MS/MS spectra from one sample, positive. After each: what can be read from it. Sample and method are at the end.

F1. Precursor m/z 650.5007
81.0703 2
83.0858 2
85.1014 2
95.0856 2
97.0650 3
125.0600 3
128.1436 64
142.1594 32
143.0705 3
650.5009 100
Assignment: Candidate ion formulas, none certain: C38H68NO7+, score 0.65. Under C38H68NO7+: fragment formulas: 143.0705 C7H11O3+, 142.1594 C9H20N+, 128.1436 C8H18N+, 125.0600 C7H9O2+, 97.0650 C6H9O+. Elutes at 727 s.

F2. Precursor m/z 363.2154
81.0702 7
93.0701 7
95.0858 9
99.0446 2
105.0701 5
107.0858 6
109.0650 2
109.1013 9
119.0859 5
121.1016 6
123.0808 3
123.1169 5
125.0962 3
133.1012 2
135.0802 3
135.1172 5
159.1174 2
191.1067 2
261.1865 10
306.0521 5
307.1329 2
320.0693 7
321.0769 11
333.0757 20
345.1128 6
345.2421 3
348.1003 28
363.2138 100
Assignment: Tentative composition C19H32NaO5+. Another ion of the same compound would help confirm this. Elutes at 728 s.

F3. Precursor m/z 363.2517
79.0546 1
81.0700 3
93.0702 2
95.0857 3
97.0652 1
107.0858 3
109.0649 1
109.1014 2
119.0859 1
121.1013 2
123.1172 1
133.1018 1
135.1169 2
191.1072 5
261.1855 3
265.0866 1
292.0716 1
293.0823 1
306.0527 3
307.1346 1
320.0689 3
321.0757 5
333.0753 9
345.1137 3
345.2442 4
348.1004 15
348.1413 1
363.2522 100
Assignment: Tentative composition C22H35O4+. A better scan would help confirm this. Elutes at 728 s.

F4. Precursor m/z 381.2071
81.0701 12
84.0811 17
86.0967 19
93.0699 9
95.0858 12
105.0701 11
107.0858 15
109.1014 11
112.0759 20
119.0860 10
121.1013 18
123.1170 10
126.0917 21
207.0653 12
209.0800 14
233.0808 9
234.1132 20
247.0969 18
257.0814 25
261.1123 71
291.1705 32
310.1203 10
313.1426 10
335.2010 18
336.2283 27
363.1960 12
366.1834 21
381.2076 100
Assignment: Losses from the precursor: H2O to 363.1960, CH2O2 to 335.2010. By mass alone: 123.1170 C9H15+, 121.1013 C9H13+, 119.0860 C9H11+, 109.1014 C8H13+, 107.0858 C8H11+, 105.0701 C8H9+, 95.0858 C7H11+, 93.0699 C7H9+, 86.0967 C5H12N+, 84.0811 C5H10N+, 81.0701 C6H9+. Elutes at 731 s.

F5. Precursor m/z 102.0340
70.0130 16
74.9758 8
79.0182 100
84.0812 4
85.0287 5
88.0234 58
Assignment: Unknown. Elutes at 733 s.

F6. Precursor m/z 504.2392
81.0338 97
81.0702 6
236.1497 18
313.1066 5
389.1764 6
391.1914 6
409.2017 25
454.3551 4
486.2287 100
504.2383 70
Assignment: Losses from the precursor: H2O to 486.2287. Candidate ion formulas, none certain: C30H34NO6+, score 0.81; C25H39NNaO6S+, score 0.10. Under C30H34NO6+: fragments: 486.2287 C30H32NO5+, 409.2017 C25H29O5+, 391.1914 C25H27O4+, 389.1764 C25H25O4+, 313.1066 C18H17O5+, 236.1497 C10H22NO5+, 81.0702 C6H9+, 81.0338 C5H5O+. Elutes at 735 s.

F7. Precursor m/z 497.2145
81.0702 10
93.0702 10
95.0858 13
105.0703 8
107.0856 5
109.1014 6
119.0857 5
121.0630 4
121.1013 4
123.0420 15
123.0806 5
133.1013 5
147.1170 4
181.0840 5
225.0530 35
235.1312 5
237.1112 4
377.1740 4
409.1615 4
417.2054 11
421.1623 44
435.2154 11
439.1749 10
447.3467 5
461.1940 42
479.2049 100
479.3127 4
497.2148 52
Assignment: Tentative composition C26H34NaO8+. Elutes at 736 s.
Fragment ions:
  497.2148 C26H34NaO8+ precursor
  479.2049 C26H32NaO7+ (loss of H2O)
  435.2154 C25H32NaO5+ (loss of CH2O3)
  421.1623 C23H26NaO6+ (loss of C3H8O2)
  417.2054 C25H30NaO4+ (loss of CH4O4)
  235.1312 C12H20NaO3+
  225.0530 C12H10NaO3+
  181.0840 C8H14NaO3+
  133.1013 C10H13+
  123.0806 C8H11O+
  123.0420 C5H8NaO2+
  121.1013 C9H13+
  121.0630 C6H10NaO+
  119.0857 C9H11+
  109.1014 C8H13+
  107.0856 C8H11+
  105.0703 C8H9+
  95.0858 C7H11+
  93.0702 C7H9+
  81.0702 C6H9+

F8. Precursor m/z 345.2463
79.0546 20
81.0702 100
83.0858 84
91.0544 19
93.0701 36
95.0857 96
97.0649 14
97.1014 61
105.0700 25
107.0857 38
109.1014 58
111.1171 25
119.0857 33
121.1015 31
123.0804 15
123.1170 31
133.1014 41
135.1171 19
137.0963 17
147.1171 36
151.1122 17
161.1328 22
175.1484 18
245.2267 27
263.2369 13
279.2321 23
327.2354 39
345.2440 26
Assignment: Losses from the precursor: H2O to 327.2354. Candidate ion formulas, none certain: C19H37O3S+, score 0.66. Under C19H37O3S+: main product ions: 327.2354 C19H35O2S+, 279.2321 C18H31O2+, 263.2369 C18H31O+, 245.2267 C18H29+, 175.1484 C13H19+, 161.1328 C12H17+, 151.1122 C10H15O+, 147.1171 C11H15+, 137.0963 C9H13O+, 135.1171 C10H15+, 133.1014 C10H13+, 123.1170 C9H15+, 123.0804 C8H11O+, 121.1015 C9H13+, 119.0857 C9H11+, 111.1171 C8H15+, 109.1014 C8H13+, 107.0857 C8H11+, 105.0700 C8H9+, 97.1014 C7H13+, 97.0649 C6H9O+, 95.0857 C7H11+, 93.0701 C7H9+, 91.0544 C7H7+, 83.0858 C6H11+, 81.0702 C6H9+, 79.0546 C6H7+. Elutes at 738 s.

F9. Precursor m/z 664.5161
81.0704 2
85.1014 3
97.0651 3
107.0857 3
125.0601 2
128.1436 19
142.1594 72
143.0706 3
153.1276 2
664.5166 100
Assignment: Candidate ion formulas, none certain: C39H70NO7+, score 0.79. The first would be C39H69NO7 as [M+H]+. Under C39H70NO7+: fragment formulas: 143.0706 C7H11O3+, 142.1594 C9H20N+, 128.1436 C8H18N+, 85.1014 C6H13+. Elutes at 739 s.

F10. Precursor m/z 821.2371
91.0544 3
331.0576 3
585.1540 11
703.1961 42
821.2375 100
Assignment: Tentatively O=C(Cc1ccccc1)Oc1c(OC(=O)Cc2ccccc2)c(-c2ccc(O)cc2)c(OC(=O)Cc2ccccc2)c(OC(=O)Cc2ccccc2)c1-c1ccc(O)cc1 or a related isomer (C50H38O10, [M+Na]+). Elutes at 740 s.
Possible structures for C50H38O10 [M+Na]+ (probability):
  O=C(Cc1ccccc1)Oc1c(OC(=O)Cc2ccccc2)c(-c2ccc(O)cc2)c(OC(=O)Cc2ccccc2)c(OC(=O)Cc2ccccc2)c1-c1ccc(O)cc1 39%
  O=C(Cc1ccccc1)Oc1ccc(-c2c(O)c(OC(=O)Cc3ccccc3)c(-c3ccc(O)cc3)c(OC(=O)Cc3ccccc3)c2OC(=O)Cc2ccccc2)cc1 (in silico) 3%
  not listed 58%
Fragment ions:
  821.2375 C50H38NaO10+ precursor
  331.0576 C18H12NaO5+
  91.0544 C7H7+

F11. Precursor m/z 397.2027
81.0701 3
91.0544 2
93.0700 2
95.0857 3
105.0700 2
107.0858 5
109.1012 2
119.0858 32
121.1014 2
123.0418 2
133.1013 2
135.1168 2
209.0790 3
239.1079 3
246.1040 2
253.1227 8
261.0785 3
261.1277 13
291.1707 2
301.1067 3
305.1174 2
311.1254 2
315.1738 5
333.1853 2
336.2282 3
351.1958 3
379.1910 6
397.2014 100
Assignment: Losses from the precursor: H2O to 379.1910. Candidate ion formulas, none certain: C24H29O5+, score 0.82. Under C24H29O5+: fragment formulas: 379.1910 C24H27O4+, 351.1958 C23H27O3+, 333.1853 C23H25O2+, 315.1738 C23H23O+, 301.1067 C17H17O5+, 261.1277 C19H17O+, 253.1227 C17H17O2+, 239.1079 C16H15O2+, 135.1168 C10H15+, 133.1013 C10H13+, 121.1014 C9H13+, 119.0858 C9H11+, 109.1012 C8H13+, 107.0858 C8H11+, 105.0700 C8H9+, 95.0857 C7H11+, 93.0700 C7H9+, 91.0544 C7H7+, 81.0701 C6H9+. Elutes at 741 s.

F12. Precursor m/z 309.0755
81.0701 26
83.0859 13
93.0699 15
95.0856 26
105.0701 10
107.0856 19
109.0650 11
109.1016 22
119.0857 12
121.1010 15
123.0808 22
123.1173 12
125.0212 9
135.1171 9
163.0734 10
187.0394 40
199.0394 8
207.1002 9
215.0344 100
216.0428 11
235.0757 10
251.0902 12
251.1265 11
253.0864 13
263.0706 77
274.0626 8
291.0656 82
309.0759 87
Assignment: Likely formula C18H12O5 ([M+H]+, ion C18H13O5+). Elutes at 742 s.
Possible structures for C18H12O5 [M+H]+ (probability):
  Oc1ccc(-c2c(O)cc3c(oc4ccc(O)cc43)c2O)cc1 (in silico) 7%
  Oc1ccc(-c2cc(O)c3c(oc4ccc(O)cc43)c2O)cc1 (in silico) 4%
  not listed 89%
Fragment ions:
  309.0759 C18H13O5+ precursor
  291.0656 C18H11O4+ (loss of H2O)
  263.0706 C17H11O3+ (loss of CH2O2)
  253.0864 C16H13O3+ (loss of C2O2)
  235.0757 C16H11O2+ (loss of C2H2O3)
  216.0428 C12H8O4+•
  215.0344 C12H7O4+ (loss of C6H6O)
  199.0394 C12H7O3+
  187.0394 C11H7O3+

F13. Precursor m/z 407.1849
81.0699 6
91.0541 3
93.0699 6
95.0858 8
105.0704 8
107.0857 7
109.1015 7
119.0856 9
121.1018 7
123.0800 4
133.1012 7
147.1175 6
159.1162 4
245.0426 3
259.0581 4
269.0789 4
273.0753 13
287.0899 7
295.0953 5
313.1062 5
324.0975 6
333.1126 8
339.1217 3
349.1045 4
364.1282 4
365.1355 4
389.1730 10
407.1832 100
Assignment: Losses from the precursor: H2O to 389.1730, C5H8 to 339.1217. By mass alone: 147.1175 C11H15+, 133.1012 C10H13+, 121.1018 C9H13+, 119.0856 C9H11+, 109.1015 C8H13+, 107.0857 C8H11+, 105.0704 C8H9+, 95.0858 C7H11+, 93.0699 C7H9+, 91.0541 C7H7+, 81.0699 C6H9+. Candidate ion formulas, none certain: C19H28N4O4P+, score 0.20; C17H31N2O7S+, score 0.17. Elutes at 747 s.

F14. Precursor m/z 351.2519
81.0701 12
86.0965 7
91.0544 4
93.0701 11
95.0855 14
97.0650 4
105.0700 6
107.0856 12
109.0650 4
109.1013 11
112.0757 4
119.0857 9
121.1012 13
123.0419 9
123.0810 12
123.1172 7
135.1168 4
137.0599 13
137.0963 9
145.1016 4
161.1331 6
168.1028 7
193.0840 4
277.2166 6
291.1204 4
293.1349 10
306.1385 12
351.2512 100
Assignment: By mass alone: 161.1331 C12H17+, 145.1016 C11H13+, 135.1168 C10H15+, 123.1172 C9H15+, 123.0810 C8H11O+, 121.1012 C9H13+, 119.0857 C9H11+, 109.1013 C8H13+, 107.0856 C8H11+, 105.0700 C8H9+, 95.0855 C7H11+, 93.0701 C7H9+, 91.0544 C7H7+, 86.0965 C5H12N+, 81.0701 C6H9+. Elutes at 749 s.

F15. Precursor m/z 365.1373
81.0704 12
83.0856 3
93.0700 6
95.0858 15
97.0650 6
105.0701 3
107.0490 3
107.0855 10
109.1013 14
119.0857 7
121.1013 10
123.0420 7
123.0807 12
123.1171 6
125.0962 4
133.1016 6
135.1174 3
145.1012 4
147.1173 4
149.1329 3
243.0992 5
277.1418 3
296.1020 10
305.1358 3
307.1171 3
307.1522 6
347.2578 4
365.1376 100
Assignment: Tentative composition C20H22NaO5+. Elutes at 749 s.
Fragment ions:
  365.1376 C20H22NaO5+ precursor
  296.1020 C16H17NaO4+•
  243.0992 C13H16NaO3+
  149.1329 C11H17+
  147.1173 C11H15+
  145.1012 C11H13+
  135.1174 C10H15+
  133.1016 C10H13+
  125.0962 C8H13O+
  123.1171 C9H15+
  123.0807 C8H11O+
  123.0420 C5H8NaO2+
  121.1013 C9H13+
  119.0857 C9H11+
  109.1013 C8H13+
  107.0855 C8H11+
  107.0490 C7H7O+
  105.0701 C8H9+
  97.0650 C6H9O+
  95.0858 C7H11+
  93.0700 C7H9+
  83.0856 C6H11+
  81.0704 C6H9+

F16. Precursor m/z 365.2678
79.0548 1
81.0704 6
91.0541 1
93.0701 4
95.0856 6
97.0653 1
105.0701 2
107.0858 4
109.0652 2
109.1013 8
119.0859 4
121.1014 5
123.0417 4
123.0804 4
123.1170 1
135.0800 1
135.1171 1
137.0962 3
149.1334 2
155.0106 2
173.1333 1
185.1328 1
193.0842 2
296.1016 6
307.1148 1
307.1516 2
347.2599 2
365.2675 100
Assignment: Composition C22H37O4+; not identified further. A better scan would help confirm this. Elutes at 750 s.
Fragment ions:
  365.2675 C22H37O4+ precursor
  347.2599 C22H35O3+ (loss of H2O)
  185.1328 C14H17+
  173.1333 C13H17+
  149.1334 C11H17+
  137.0962 C9H13O+
  135.1171 C10H15+
  135.0800 C9H11O+
  123.1170 C9H15+
  123.0804 C8H11O+
  121.1014 C9H13+
  119.0859 C9H11+
  109.1013 C8H13+
  109.0652 C7H9O+
  107.0858 C8H11+
  105.0701 C8H9+
  97.0653 C6H9O+
  95.0856 C7H11+
  93.0701 C7H9+
  91.0541 C7H7+
  81.0704 C6H9+
  79.0548 C6H7+

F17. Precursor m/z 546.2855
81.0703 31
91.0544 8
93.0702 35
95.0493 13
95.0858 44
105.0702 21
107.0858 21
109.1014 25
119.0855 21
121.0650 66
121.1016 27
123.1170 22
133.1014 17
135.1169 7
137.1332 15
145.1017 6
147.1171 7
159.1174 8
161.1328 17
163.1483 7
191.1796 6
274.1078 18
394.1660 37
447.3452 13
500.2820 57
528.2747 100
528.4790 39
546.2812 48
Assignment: Tentative composition C33H40NO6+. Elutes at 754 s.
Possible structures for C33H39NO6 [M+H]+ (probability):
  ansalactam D, CC1=CC(C)C=C(C)C2C3(C)OC24CC2(NC(=O)C(CC(C)C)C2C(C)C1=O)C(=O)c1cc(C)c(O)c(c14)C3=O 14%
  not listed 86%
Fragment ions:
  546.2812 C33H40NO6+ precursor
  528.2747 C33H38NO5+ (loss of H2O)
  500.2820 C32H38NO4+ (loss of CH2O2)
  394.1660 C23H24NO5+
  274.1078 C15H16NO4+
  191.1796 C14H23+
  163.1483 C12H19+
  161.1328 C12H17+
  159.1174 C12H15+
  147.1171 C11H15+
  145.1017 C11H13+
  137.1332 C10H17+
  135.1169 C10H15+
  133.1014 C10H13+
  123.1170 C9H15+
  121.1016 C9H13+
  121.0650 C8H9O+
  119.0855 C9H11+
  109.1014 C8H13+
  107.0858 C8H11+
  105.0702 C8H9+
  95.0858 C7H11+
  95.0493 C6H7O+
  93.0702 C7H9+
  91.0544 C7H7+
  81.0703 C6H9+

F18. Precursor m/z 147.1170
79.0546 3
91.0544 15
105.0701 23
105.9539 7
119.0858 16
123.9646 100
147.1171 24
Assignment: Tentative composition C11H15+. Some main peaks are unassigned, so the spectrum may be mixed. Elutes at 754 s.

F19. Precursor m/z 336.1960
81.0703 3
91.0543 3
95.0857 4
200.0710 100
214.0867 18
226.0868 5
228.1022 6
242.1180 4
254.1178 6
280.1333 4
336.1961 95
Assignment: [M+H]+ of C22H25NO2; best candidate, uncertain: CC=CC1Oc2c(-c3ccccc3)c[nH]c(=O)c2C2C(C)CCCC12. Elutes at 756 s.
Possible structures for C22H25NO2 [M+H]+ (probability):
  CC=CC1Oc2c(-c3ccccc3)c[nH]c(=O)c2C2C(C)CCCC12 59%
  CC1CCCC2C=CC(C)C3(C(=O)NC=C(c4ccccc4)C3=O)C12 3%
  not listed 38%
Fragment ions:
  336.1961 C22H26NO2+ precursor
  280.1333 C18H18NO2+ (loss of C4H8)
  254.1178 C16H16NO2+ (loss of C6H10)
  228.1022 C14H14NO2+
  226.0868 C14H12NO2+
  214.0867 C13H12NO2+
  200.0710 C12H10NO2+
  95.0857 C7H11+

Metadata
Organism or sample type: Solanum lycopersicum
Mass spectrometer: Q Exactive
Study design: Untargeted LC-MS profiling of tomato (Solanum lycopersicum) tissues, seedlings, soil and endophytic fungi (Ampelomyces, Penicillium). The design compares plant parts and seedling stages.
Extract: moist swab (50% ethanol)
Method: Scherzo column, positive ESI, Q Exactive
Material: Surface
Dataset: Tomato Endophyte Positive Mode
Keywords: Tomato, Endophyte
Accession: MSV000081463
